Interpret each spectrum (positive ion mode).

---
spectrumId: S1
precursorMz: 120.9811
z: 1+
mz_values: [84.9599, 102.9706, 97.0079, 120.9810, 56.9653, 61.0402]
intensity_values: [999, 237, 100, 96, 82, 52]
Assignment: Likely inorganic or metal-containing ion. It comes off at 2.2 min.

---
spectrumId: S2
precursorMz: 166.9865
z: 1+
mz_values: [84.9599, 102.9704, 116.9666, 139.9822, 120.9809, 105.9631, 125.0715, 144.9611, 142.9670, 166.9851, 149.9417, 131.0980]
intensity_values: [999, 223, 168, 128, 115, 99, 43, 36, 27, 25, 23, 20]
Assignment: Likely inorganic or metal-containing ion. It comes off at 2.1 min.

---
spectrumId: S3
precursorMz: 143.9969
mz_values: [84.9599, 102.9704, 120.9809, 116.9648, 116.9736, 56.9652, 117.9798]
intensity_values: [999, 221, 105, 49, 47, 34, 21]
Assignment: Likely inorganic or metal-containing ion. It comes off at 2.1 min.

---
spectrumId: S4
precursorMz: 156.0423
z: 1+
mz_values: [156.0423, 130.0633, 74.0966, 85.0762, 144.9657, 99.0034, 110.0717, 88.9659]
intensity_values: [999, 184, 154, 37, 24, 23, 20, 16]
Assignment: No confident match or formula. It comes off at 2.2 min.

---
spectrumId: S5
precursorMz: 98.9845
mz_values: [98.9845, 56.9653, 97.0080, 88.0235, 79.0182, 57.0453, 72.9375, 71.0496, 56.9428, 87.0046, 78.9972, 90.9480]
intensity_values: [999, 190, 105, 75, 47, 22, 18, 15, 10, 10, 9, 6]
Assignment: Tentative composition C2H4KO2+. This spectrum alone may not be enough to confirm it. It comes off at 2.1 min.

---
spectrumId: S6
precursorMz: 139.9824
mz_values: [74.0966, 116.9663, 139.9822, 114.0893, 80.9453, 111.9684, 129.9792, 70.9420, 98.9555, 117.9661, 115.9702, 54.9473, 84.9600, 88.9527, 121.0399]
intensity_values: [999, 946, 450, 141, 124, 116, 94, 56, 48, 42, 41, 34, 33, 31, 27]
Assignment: Likely inorganic or metal-containing ion. It comes off at 2.1 min.

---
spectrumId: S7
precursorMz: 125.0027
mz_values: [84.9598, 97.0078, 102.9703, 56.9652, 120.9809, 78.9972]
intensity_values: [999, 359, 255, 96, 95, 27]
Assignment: Likely inorganic or metal-containing ion. It comes off at 2.1 min.

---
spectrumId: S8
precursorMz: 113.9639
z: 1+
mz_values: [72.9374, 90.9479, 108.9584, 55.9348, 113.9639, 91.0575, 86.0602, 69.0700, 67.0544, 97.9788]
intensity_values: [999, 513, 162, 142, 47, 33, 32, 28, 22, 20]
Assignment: Reads as iron adduct ion (FeC2H4NO+). It comes off at 2.2 min.

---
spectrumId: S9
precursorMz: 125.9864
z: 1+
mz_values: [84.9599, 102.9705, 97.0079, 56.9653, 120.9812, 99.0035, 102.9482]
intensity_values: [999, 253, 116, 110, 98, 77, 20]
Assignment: Likely inorganic or metal-containing ion. It comes off at 2.2 min.

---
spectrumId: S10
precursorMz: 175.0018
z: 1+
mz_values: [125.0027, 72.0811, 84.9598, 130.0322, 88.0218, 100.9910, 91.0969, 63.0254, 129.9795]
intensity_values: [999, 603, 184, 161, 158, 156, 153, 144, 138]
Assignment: Precursor loses CH3NO to 129.9795. It comes off at 2.1 min.

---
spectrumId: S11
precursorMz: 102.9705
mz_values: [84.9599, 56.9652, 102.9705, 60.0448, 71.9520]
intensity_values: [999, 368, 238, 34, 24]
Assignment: Likely inorganic or metal-containing ion. It comes off at 2.1 min.

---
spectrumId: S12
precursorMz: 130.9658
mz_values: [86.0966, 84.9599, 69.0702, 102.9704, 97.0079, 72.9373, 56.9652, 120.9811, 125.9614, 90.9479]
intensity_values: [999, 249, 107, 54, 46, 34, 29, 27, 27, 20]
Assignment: Likely inorganic or metal-containing ion. A better scan would help confirm this. It comes off at 2.2 min.

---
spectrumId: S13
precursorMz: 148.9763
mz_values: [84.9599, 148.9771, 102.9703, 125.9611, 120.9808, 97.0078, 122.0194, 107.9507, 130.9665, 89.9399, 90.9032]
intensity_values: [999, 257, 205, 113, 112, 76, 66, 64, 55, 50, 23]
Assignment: Likely inorganic or metal-containing ion. It comes off at 2.1 min.

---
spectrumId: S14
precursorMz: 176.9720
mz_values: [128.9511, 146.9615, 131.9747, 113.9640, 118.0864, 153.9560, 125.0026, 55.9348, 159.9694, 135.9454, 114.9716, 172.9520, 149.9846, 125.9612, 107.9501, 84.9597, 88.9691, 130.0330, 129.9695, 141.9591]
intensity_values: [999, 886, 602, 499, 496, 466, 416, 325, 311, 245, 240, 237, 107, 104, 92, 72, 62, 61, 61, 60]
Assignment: Likely inorganic or metal-containing ion. It comes off at 2.2 min.

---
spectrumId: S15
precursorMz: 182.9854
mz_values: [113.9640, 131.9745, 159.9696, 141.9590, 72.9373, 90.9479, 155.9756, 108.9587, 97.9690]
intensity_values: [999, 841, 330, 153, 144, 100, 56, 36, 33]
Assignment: Likely inorganic or metal-containing ion. It comes off at 2.2 min.

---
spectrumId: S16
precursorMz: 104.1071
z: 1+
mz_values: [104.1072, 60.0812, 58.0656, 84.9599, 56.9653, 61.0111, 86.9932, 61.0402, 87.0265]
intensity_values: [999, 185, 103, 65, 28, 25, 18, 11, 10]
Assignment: Likely Choline, C[N+](C)(C)CCO (C5H14NO, [M]+). Class: Organonitrogen compounds. It comes off at 2.2 min.
Candidates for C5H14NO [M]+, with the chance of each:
Choline, C[N+](C)(C)CCO 86%
something else 14%
Assigned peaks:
m/z 58.0656 C3H8N+ dimethyliminium
m/z 60.0812 C3H10N+ protonated trimethylamine
m/z 104.1072 C5H14NO+ precursor

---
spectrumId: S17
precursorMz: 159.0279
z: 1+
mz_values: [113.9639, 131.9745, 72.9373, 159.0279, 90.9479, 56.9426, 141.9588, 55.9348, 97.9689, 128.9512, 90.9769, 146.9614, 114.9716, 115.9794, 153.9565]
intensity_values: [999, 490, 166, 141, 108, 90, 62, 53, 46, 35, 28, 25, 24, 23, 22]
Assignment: Likely inorganic or metal-containing ion. It comes off at 2.1 min.

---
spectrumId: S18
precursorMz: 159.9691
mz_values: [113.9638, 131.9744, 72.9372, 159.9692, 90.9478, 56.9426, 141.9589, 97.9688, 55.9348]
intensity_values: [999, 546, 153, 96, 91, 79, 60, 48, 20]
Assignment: Likely inorganic or metal-containing ion. It comes off at 2.1 min.

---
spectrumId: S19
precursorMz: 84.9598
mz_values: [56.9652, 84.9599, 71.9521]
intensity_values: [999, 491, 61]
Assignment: Likely inorganic or metal-containing ion. A better scan would help confirm this. It comes off at 2.1 min.

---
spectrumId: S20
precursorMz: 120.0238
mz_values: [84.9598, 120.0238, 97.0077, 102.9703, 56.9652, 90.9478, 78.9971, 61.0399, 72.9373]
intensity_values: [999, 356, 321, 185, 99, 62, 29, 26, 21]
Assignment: Likely inorganic or metal-containing ion. It comes off at 2.1 min.

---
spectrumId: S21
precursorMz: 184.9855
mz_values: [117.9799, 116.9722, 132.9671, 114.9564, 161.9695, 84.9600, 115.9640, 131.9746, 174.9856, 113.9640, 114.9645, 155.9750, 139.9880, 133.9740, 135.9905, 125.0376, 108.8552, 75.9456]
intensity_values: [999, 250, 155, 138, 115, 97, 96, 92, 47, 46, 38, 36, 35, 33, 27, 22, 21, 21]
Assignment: Likely inorganic or metal-containing ion. It comes off at 2.1 min.

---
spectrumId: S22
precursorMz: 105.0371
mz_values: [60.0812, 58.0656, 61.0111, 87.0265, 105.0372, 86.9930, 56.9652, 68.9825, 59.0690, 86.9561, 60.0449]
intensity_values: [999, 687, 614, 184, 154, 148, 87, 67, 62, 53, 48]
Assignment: Likely formula C4H8OS ([M+H]+, ion C4H9OS+). It comes off at 2.2 min.

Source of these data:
Run type: pooled QC
Method: positive mode, data-dependent MS2, Q Exactive
Title: Metabolomics Workbench ST000288 - GNPS - Metabolomic profiling of AML Cell Lines
